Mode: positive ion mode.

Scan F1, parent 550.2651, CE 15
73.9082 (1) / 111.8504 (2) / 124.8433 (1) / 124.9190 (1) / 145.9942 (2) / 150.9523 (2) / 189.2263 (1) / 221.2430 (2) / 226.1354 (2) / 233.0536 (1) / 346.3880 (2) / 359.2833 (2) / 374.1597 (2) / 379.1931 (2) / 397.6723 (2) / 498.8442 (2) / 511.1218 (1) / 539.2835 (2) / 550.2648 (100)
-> Tentative composition C28H40NO10+. A better scan would help confirm this.

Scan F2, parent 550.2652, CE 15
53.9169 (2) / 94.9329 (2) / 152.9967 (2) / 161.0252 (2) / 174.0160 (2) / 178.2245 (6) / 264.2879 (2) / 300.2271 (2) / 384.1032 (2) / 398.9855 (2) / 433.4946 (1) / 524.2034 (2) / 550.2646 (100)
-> Tentative composition C28H40NO10+. A better scan would help confirm this.

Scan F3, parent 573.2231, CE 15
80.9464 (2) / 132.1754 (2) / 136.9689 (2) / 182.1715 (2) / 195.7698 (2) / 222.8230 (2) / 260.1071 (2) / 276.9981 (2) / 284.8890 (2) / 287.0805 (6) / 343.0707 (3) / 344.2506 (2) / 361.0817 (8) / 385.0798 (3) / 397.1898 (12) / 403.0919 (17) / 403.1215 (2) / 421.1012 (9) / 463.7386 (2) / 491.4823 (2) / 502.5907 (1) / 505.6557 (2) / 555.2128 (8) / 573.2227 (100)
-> Mass differences fit H2O to 555.2128. Candidate ion formulas, none certain: C24H37N4O10S+ (score 0.22, explains 59%). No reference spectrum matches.

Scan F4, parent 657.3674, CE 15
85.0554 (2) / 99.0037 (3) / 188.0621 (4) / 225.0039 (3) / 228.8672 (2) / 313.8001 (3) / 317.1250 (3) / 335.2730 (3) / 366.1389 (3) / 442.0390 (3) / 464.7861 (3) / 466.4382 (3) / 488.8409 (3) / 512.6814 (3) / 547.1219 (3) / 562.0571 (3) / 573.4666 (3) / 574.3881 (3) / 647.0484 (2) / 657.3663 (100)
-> Tentative composition C28H58NaO15+. Another ion of the same compound would help confirm this.

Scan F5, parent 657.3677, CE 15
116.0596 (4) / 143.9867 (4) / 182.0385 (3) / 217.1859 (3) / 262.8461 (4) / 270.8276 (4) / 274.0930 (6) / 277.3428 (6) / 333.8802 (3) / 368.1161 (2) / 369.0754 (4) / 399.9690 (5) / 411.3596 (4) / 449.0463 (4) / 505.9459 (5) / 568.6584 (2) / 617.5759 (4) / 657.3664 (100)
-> Tentative composition C28H58NaO15+. Another ion of the same compound would help confirm this.

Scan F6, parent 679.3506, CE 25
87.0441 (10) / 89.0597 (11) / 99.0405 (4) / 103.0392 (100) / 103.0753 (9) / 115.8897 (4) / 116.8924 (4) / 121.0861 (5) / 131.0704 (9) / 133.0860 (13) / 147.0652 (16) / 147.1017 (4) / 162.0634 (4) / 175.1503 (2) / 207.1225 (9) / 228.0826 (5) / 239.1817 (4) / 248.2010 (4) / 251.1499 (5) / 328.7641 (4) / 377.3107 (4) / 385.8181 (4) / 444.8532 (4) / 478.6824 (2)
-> By mass alone: 147.0652 C6H11O4+, 133.0860 C6H13O3+, 131.0704 C6H11O3+, 121.0861 C5H13O3+, 103.0753 C5H11O2+, 103.0392 C4H7O3+, 89.0597 C4H9O2+, 87.0441 C4H7O2+. No formula scored well. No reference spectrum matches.

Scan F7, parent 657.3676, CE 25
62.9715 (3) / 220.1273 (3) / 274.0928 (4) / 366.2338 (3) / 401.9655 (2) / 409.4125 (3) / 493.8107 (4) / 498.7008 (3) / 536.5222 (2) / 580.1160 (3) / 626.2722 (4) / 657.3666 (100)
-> Tentative composition C28H58NaO15+. Another ion of the same compound would help confirm this.

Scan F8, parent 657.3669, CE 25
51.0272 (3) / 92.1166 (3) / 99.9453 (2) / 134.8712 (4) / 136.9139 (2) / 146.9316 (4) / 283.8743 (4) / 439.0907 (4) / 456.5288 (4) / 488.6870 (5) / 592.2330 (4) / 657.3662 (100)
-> Tentative composition C28H58NaO15+. Another ion of the same compound would help confirm this.

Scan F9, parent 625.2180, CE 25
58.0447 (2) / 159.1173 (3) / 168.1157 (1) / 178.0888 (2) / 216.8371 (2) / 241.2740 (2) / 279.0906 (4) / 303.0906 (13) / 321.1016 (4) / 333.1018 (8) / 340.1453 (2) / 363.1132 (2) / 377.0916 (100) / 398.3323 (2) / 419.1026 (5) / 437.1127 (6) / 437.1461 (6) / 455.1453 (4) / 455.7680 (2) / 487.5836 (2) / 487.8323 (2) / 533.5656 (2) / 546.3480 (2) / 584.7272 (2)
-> Candidate ion formulas, none certain: C26H43O13P2+ (score 0.20, explains 71%); C31H39NaO10P+ (score 0.13, explains 71%). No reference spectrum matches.

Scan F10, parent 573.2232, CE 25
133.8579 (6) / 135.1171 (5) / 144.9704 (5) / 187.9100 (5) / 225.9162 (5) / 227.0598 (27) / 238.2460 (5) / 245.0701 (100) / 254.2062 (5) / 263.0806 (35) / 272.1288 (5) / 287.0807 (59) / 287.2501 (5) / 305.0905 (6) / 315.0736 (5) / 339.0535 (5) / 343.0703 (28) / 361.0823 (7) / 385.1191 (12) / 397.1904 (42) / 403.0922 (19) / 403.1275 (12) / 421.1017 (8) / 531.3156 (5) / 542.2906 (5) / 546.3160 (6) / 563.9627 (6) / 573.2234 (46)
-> Mass differences fit C6H8O6 to 397.1904. Candidate ion formulas, none certain: C24H37N4O10S+ (score 0.12, explains 74%). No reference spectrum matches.

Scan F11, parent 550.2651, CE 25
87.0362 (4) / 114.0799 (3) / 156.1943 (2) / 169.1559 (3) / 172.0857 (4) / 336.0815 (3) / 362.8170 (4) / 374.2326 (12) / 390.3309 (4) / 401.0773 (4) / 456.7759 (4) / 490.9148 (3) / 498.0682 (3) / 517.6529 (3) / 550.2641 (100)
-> Tentative composition C28H40NO10+. A better scan would help confirm this.

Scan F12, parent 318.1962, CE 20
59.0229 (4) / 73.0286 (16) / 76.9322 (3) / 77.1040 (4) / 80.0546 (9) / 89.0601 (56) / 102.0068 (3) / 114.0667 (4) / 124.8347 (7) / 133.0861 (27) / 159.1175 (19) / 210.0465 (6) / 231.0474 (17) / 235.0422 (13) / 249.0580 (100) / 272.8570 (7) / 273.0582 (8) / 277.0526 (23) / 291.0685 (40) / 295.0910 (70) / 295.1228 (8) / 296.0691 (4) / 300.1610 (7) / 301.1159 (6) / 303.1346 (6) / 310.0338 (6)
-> By mass alone: 159.1175 C12H15+, 89.0601 C4H9O2+, 73.0286 C3H5O2+. Often a marker: 89.0601 (polyethylene glycol unit); isomers are possible. No formula scored well. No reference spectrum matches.

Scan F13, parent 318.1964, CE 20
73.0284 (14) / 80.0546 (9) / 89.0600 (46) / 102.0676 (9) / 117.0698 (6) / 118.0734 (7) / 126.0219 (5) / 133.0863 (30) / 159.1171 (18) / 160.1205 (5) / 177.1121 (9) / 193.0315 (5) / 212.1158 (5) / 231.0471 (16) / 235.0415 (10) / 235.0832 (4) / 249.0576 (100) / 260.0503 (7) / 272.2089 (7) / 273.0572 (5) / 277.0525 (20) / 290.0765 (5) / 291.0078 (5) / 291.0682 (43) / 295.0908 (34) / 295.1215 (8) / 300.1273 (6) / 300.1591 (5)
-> By mass alone: 159.1171 C12H15+, 117.0698 C9H9+, 89.0600 C4H9O2+, 73.0284 C3H5O2+. Often a marker: 89.0600 (polyethylene glycol unit); isomers are possible. No formula scored well. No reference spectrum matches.

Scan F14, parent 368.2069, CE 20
60.0806 (3) "C3H10N+" / 85.0286 (9) "C4H5O2+" / 114.0659 (1) / 128.0730 (1) / 147.0803 (2) "C10H11O+" / 161.0958 (3) "C11H13O+" / 165.0534 (2) / 182.9919 (1) / 189.0911 (7) "C12H13O2+" / 193.0861 (10) "C11H13O3+" / 193.1198 (7) / 199.0212 (3) / 203.9836 (1) / 207.1011 (3) "C12H15O3+" / 217.0314 (3) / 232.9281 (1) / 249.1121 (8) "C14H17O4+" / 251.9698 (1) / 263.1277 (2) "C15H19O4+" / 264.0585 (1) / 286.0912 (1) / 291.1223 (2) "C16H19O5+ loss of C3H11NO" / 293.9173 (1) / 308.9659 (1) / 309.1325 (2) / 322.0348 (2) / 332.0978 (2) / 368.2064 (100) "C19H30NO6+ precursor"
-> Tentative composition C19H30NO6+. Estimated probability 0.88.

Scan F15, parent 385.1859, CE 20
89.0955 (1) / 113.9763 (1) / 134.9667 (1) / 137.0964 (5) "C9H13O+" / 141.0186 (2) / 148.0825 (1) / 149.0638 (1) / 149.0969 (1) / 149.1325 (2) / 151.1118 (5) "C10H15O+" / 159.0291 (2) / 165.1273 (3) / 191.1429 (6) "C13H19O+" / 193.1587 (1) / 209.1149 (3) / 209.1537 (100) "C13H21O2+" / 259.0334 (1) / 262.0796 (1) / 268.8025 (1) / 344.8758 (1) / 361.9055 (1) / 373.9741 (1) / 385.1849 (6) "C19H29O8+ precursor"
-> C19H29O8+; most likely C19H28O8 as [M+H]+. No structure assigned. Estimated probability 0.86.

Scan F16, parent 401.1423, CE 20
61.9673 (1) / 66.9328 (1) / 119.1092 (2) / 135.0550 (2) / 151.0751 (3) / 160.1836 (2) / 178.2249 (4) / 199.0432 (1) / 205.0702 (3) / 207.1018 (2) / 207.1380 (2) / 214.9173 (2) / 222.0739 (2) / 225.1098 (100) "C10H18NaO4+" / 225.1600 (5) / 236.1748 (2) / 242.0739 (2) / 267.0692 (2) / 268.0245 (3) / 285.0797 (2) / 295.0542 (2) / 321.0255 (2) / 362.7733 (2) / 387.0253 (2) / 396.0638 (2) / 401.1446 (3) "C16H26NaO10+ precursor"
-> C16H26NaO10+; most likely C16H26O10 as [M+Na]+. No structure assigned. Estimated probability 0.83.

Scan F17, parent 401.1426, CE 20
56.9489 (1) / 60.8980 (2) / 61.9732 (1) / 78.0744 (2) / 86.0401 (2) / 90.9389 (2) / 130.1294 (1) / 153.1272 (3) / 159.8856 (2) / 205.0708 (6) "C8H13O6+" / 207.1385 (2) / 215.8618 (2) / 225.1098 (100) "C10H18NaO4+" / 226.1228 (2) / 232.9275 (2) / 267.0884 (1) / 309.7912 (2) / 321.0228 (2) / 359.1159 (3) / 366.3378 (2) / 401.1437 (4) "C16H26NaO10+ precursor"
-> C16H26NaO10+; most likely C16H26O10 as [M+Na]+. No structure assigned. A better scan would help confirm this. Estimated probability 0.79.

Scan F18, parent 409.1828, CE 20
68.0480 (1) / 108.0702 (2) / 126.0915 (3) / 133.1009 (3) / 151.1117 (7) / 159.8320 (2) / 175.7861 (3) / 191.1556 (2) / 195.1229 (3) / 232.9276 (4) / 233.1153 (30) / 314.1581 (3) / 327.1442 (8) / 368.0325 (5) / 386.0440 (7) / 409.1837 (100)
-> By mass alone: 151.1117 C10H15O+, 126.0915 C7H12NO+. No formula scored well. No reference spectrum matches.

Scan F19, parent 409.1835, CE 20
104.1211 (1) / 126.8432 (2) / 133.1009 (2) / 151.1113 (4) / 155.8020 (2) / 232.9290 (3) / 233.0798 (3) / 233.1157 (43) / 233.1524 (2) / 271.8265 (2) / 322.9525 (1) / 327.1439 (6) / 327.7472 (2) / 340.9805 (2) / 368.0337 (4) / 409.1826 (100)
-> Ion formula C16H34KO9+; adduct and structure open. Another ion of the same compound would help confirm this.

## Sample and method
Species named by the depositors: Homo sapiens
Study: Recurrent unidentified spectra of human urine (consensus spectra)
